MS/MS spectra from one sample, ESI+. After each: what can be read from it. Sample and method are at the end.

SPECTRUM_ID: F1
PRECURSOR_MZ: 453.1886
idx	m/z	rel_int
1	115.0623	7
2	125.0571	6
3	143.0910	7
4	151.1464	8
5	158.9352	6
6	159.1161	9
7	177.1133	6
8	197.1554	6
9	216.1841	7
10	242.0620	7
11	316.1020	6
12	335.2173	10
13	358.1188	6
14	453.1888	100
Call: Best ion formula, uncertain: C24H30NaO7+. This ion alone may not settle the call. tR 308 s.

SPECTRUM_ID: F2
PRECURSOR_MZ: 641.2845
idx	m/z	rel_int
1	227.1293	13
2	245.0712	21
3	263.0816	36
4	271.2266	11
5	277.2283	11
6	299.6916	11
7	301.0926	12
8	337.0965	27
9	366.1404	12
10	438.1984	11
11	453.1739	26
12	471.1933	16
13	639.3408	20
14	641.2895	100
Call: Formula: undetermined. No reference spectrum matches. tR 305 s.

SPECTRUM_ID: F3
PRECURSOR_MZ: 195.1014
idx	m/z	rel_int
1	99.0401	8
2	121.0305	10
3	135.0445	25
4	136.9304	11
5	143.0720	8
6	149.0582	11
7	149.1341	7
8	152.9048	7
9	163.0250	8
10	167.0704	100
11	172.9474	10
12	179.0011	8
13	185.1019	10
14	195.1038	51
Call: Mass differences fit C2H4 to 167.0704. Formula: undetermined. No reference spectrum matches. tR 302 s.

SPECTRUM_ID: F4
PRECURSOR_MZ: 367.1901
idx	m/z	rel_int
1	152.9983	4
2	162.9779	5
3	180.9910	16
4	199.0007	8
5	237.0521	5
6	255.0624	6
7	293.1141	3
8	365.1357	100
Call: Best ion formula, uncertain: C16H32O7P+. This scan alone may not settle the call. Some main peaks are unassigned, so the spectrum may be mixed. tR 302 s.

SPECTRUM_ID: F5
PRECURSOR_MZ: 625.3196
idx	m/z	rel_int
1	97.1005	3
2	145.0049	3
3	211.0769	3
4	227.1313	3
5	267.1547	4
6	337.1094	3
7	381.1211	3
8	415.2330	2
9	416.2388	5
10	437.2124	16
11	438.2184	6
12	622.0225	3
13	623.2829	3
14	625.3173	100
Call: Best ion formula, uncertain: C30H50NaO12+. This scan alone may not settle the call. tR 305 s.

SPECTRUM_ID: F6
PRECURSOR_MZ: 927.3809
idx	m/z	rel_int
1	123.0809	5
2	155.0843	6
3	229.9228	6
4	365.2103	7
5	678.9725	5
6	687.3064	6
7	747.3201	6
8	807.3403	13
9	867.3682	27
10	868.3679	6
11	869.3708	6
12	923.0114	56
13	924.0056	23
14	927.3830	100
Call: Mass differences fit C6H12O6 to 747.3201. Fragments with one fitting formula: 123.0809 C8H11O+. Formula: undetermined. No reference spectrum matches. tR 307 s.

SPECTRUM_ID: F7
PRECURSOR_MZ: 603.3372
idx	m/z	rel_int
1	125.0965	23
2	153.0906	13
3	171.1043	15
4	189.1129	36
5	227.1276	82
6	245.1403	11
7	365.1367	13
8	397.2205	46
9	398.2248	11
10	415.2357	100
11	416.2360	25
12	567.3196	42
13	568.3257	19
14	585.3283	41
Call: Composition C30H51O12+; not identified further. This scan alone may not settle the call. tR 304 s.
Peak formulas, by exact mass: 585.3283 C30H49O11+ (loss of H2O); 397.2205 C21H33O7+; 227.1276 C12H19O4+; 189.1129 C9H17O4+; 153.0906 C9H13O2+; 125.0965 C8H13O+

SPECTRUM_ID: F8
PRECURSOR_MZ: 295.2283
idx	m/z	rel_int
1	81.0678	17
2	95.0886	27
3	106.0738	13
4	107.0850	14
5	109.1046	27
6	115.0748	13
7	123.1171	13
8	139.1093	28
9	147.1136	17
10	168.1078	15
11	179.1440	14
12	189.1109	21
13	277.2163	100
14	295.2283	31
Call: Composition C18H31O3+; not identified further. This scan alone may not settle the call. Some main peaks are unassigned, so the spectrum may be mixed. tR 307 s.

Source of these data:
Species: Homo sapiens
Acquired on: maXis
Material: feces
Title: Danone fermentation study
